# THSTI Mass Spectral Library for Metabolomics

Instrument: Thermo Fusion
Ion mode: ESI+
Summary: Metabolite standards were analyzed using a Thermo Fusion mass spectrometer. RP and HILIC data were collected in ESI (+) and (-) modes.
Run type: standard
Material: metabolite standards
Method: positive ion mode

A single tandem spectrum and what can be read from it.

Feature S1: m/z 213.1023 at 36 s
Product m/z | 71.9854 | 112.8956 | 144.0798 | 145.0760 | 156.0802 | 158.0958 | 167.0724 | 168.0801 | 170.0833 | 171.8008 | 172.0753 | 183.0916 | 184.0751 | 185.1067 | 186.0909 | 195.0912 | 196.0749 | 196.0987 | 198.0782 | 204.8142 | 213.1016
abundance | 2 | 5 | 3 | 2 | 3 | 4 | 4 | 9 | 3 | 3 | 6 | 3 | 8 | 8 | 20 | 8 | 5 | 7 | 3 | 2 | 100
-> Losses from the precursor: H2O to 195.0912, HCN to 186.0909, CO to 185.1067, CH3NO to 168.0801. Low-mass fragments fit 145.0760 C9H9N2+.
